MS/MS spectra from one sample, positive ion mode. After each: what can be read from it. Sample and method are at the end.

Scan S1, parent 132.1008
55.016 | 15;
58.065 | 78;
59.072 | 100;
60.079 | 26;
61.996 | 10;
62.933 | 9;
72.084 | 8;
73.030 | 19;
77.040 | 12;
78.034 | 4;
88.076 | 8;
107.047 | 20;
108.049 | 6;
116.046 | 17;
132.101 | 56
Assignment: C6H14NO2+; most likely C6H13NO2 as [M+H]+. No structure assigned. Retention time: 20 s.
Fragment ions: 55.016 = C3H3O+ (loss of C3H11NO) | 58.065 = C3H8N+ (loss of C3H6O2) | 60.079 = C3H10N+ (loss of C3H4O2) | 88.076 = C4H10NO+ (loss of C2H4O) | 132.101 = C6H14NO2+ (precursor)
Ranked candidates for C6H13NO2 [M+H]+: Beta-alanine betaine, C[N+](C)(C)CCC(=O)[O-]: 0.54 | something else: 0.46

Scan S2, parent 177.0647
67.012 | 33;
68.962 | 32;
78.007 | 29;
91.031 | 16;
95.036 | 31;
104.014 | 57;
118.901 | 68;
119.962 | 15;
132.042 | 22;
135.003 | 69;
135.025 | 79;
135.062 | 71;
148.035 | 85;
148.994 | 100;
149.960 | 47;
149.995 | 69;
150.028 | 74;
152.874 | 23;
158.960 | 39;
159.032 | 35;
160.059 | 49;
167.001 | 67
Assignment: Ion formula C9H9N2O2+; adduct and structure open. A better scan would help confirm this. Retention time: 29 s.

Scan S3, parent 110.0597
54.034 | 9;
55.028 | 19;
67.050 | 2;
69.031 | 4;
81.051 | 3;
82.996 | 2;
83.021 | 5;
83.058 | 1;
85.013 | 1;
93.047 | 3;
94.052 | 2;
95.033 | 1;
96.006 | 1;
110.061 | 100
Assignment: Ion formula C6H8NO+; adduct and structure open. A better scan would help confirm this. Retention time: 25 s.

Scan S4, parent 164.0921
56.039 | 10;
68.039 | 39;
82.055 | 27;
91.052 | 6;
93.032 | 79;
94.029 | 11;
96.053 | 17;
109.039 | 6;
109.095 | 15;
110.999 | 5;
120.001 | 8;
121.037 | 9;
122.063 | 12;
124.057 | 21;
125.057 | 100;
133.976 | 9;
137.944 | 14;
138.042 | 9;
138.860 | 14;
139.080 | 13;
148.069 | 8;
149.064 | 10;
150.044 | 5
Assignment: Ion formula C7H10N5+; adduct and structure open. A better scan would help confirm this. Retention time: 34 s.

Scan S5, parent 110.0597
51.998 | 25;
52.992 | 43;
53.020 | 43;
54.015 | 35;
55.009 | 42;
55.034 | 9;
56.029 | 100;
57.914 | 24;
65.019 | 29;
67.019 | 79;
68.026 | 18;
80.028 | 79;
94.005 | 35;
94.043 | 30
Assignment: Ion formula probably C6H8NO+. Much of the strong signal is not assigned to this ion. Retention time: 29 s.

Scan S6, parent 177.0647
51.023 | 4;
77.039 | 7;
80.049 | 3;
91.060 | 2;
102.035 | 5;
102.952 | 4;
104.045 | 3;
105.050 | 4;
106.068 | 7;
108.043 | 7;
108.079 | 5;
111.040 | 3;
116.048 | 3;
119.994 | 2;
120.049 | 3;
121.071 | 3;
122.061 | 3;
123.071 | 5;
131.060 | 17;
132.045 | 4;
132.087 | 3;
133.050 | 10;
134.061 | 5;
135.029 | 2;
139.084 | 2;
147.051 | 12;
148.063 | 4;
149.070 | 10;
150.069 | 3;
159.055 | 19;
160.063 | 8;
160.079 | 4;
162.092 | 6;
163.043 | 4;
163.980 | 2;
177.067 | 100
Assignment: C9H9N2O2+; most likely C9H8N2O2 as [M+H]+. No structure assigned. Retention time: 24 s.
Fragment ions: 51.023 = C4H3+ (loss of C5H6N2O2) | 77.039 = C6H5+ (loss of C3H4N2O2) | 80.049 = C5H6N+ (loss of C4H3NO2) | 102.035 = C7H4N+ (loss of C2H5NO2) | 108.043 = C6H6NO+ (loss of C3H3NO) | 116.048 = C8H6N+ (loss of CH3NO2) | 122.061 = C7H8NO+ (loss of C2HNO) | 131.060 = C8H7N2+ (loss of CH2O2) | 132.045 = C8H6NO+ (loss of CH3NO) | 134.061 = C8H8NO+ (loss of HNCO) | 149.070 = C8H9N2O+ (loss of CO) | 159.055 = C9H7N2O+ (loss of H2O) | 177.067 = C9H9N2O2+ (precursor)
Ranked candidates for C9H8N2O2 [M+H]+: Cc1ccc2[nH]c(=O)c(=O)[nH]c2c1: 0.06 | 2-methylquinoxaline-5,8-diol, Cc1cnc2c(O)ccc(O)c2n1: 0.04 | something else: 0.90

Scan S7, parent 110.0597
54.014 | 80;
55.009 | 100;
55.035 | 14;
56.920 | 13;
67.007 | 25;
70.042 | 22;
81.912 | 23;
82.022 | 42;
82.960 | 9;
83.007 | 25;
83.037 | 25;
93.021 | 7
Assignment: Ion formula C6H8NO+; adduct and structure open. A better scan would help confirm this. Retention time: 29 s.

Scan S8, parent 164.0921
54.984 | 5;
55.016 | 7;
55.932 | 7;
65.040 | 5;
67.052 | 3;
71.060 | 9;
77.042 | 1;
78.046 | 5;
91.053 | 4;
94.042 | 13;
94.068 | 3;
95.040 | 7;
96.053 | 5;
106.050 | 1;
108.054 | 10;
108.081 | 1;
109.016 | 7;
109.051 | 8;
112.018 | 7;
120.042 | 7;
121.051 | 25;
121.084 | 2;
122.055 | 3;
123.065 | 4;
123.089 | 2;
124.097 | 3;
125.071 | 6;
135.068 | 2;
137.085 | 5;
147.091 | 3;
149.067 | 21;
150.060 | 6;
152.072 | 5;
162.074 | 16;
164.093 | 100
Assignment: [M+H]+ of C7H9N5; best candidate, uncertain: 6-dimethylaminopurine, CN(C)c1ncnc2nc[nH]c12. Retention time: 32 s.

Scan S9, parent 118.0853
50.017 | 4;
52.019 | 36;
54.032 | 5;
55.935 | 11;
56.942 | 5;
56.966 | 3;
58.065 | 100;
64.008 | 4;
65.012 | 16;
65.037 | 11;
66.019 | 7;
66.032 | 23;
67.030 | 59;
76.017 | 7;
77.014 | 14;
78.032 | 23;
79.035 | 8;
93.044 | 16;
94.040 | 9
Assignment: Ion formula probably C5H12NO2+. Much of the strong signal is not assigned to this ion. Retention time: 21 s.

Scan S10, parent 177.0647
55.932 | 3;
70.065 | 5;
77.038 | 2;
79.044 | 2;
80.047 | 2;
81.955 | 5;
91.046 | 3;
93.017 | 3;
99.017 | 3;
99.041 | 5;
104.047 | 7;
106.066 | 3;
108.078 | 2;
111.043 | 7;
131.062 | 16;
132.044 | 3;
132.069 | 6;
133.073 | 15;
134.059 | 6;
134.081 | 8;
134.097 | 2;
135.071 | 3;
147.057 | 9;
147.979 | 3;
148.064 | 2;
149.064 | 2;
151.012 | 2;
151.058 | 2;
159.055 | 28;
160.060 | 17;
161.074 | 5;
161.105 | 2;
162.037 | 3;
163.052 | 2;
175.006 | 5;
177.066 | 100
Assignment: Ion formula probably C9H9N2O2+. Retention time: 26 s.

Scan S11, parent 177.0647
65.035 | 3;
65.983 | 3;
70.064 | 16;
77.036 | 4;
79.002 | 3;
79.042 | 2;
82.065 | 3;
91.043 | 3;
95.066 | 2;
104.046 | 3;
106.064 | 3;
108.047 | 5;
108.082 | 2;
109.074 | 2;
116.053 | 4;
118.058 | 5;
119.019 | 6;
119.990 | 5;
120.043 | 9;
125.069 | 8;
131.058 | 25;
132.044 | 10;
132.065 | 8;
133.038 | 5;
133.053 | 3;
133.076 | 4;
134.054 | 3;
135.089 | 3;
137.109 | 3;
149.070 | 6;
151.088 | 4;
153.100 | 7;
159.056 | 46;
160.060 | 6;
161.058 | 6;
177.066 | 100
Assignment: C9H9N2O2+; most likely C9H8N2O2 as [M+H]+. No structure assigned. Retention time: 25 s.
Fragment ions: 106.064 = C7H8N+ (loss of C2HNO2) | 120.043 = C7H6NO+ (loss of C2H3NO) | 131.058 = C8H7N2+ (loss of CH2O2) | 132.044 = C8H6NO+ (loss of CH3NO) | 133.038 = C7H5N2O+ (loss of C2H4O) | 133.076 = C8H9N2+ (loss of CO2) | 149.070 = C8H9N2O+ (loss of CO) | 159.056 = C9H7N2O+ (loss of H2O) | 177.066 = C9H9N2O2+ (precursor)

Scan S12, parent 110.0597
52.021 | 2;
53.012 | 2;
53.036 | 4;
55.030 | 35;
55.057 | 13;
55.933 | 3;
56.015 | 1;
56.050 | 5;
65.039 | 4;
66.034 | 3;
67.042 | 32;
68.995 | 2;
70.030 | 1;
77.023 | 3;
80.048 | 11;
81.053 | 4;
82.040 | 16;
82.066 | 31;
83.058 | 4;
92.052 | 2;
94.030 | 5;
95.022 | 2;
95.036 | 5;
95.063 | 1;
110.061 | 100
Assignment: Mass differences fit CO to 82.066, CH2O to 80.048, CH3NO to 65.039. Low-mass fragments fit 82.066 C5H8N+, 66.034 C4H4N+, 65.039 C5H5+, 56.050 C3H6N+, 55.030 C2H3N2+. Formula: undetermined. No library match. Retention time: 23 s.

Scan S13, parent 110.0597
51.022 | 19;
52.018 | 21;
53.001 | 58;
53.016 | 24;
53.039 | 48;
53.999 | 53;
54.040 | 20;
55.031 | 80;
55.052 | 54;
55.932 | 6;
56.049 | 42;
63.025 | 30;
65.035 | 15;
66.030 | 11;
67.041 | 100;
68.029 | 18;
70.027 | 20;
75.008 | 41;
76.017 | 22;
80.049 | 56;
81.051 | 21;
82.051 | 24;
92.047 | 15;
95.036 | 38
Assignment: C6H8NO+; most likely C6H7NO as [M+H]+. No structure assigned. Retention time: 23 s.

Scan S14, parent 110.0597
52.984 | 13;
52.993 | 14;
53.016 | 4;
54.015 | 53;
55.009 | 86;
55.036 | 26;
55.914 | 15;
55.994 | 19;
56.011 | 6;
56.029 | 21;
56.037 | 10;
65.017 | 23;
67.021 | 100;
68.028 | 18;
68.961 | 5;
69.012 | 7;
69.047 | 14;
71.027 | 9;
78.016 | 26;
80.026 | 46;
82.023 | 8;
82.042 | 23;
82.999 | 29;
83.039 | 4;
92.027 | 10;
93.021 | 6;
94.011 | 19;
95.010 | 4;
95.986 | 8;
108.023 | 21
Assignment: Ion formula probably C6H8NO+. Much of the strong signal is not assigned to this ion. Retention time: 29 s.

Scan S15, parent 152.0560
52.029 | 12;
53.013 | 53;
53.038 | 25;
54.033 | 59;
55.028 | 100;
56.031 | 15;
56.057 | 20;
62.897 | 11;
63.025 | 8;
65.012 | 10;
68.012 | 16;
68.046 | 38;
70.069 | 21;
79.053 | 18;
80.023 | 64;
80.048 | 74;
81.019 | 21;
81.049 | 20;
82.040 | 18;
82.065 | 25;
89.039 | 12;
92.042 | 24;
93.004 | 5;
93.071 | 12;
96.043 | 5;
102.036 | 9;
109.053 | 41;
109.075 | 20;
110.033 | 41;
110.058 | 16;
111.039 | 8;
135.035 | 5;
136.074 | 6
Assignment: Ion formula C5H6N5O+; adduct and structure open. Retention time: 32 s.

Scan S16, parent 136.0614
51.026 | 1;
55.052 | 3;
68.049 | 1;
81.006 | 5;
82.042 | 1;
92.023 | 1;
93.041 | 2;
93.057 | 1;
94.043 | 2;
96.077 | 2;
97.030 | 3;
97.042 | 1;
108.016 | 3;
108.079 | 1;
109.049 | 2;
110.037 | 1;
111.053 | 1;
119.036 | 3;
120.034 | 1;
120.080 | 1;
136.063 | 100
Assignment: Ion formula probably C5H6N5+. Retention time: 23 s.

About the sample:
Source: Antarctic bacteria
Instrument: Agilent QTOF
Treatment: untreated control
Medium: R2YE
Study: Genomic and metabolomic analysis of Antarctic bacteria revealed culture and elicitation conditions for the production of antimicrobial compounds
